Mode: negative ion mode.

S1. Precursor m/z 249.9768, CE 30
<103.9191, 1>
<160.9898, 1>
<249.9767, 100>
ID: Reads as inorganic or metal-containing ion. This scan alone may not settle the call. Elutes at 655 s.

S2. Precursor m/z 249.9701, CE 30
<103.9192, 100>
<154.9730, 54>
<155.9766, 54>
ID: Reads as inorganic or metal-containing ion. This scan alone may not settle the call. The spectrum may be mixed. Elutes at 659 s.

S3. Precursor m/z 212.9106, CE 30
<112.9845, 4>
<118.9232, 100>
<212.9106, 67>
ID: Reads as inorganic or metal-containing ion. Elutes at 660 s.

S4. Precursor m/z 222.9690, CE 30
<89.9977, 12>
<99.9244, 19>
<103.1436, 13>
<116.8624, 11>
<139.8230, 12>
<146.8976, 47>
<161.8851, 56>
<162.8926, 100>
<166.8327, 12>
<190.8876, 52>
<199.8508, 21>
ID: Reads as inorganic or metal-containing ion. Elutes at 660 s.

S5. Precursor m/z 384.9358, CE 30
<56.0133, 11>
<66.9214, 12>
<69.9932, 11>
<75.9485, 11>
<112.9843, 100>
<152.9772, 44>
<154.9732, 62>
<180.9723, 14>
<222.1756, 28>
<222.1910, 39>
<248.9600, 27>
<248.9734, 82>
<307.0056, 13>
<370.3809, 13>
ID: Reads as inorganic or metal-containing ion. Elutes at 662 s.

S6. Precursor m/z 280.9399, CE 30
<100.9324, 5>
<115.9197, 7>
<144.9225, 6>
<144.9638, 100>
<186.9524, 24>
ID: Reads as inorganic or metal-containing ion. Elutes at 662 s.

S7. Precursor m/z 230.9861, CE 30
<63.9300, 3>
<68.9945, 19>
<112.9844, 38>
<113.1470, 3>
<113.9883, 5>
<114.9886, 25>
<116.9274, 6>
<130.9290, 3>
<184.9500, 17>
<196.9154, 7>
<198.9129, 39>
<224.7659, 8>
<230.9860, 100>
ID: Reads as inorganic or metal-containing ion. Elutes at 663 s.

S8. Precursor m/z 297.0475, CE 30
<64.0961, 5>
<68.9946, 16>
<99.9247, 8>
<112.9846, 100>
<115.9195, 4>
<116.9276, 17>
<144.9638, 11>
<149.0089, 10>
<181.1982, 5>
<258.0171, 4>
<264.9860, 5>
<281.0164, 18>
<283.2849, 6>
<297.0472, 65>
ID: Reads as inorganic or metal-containing ion. Elutes at 664 s.

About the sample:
Mass spectrometer: Thermo Q Exactive HF-X Orbitrap
Study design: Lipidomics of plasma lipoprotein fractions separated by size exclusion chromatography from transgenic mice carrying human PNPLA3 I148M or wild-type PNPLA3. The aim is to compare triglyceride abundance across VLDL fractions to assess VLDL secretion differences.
Run type: pooled QC
Method: reversed phase C30, polarity switching
Run details: sec fraction: QC Pool; chromatography: Reversed phase; Thermo Accucore C30 (150 x 2.1 mm, 2.6 µm); material: Blood (plasma)
Data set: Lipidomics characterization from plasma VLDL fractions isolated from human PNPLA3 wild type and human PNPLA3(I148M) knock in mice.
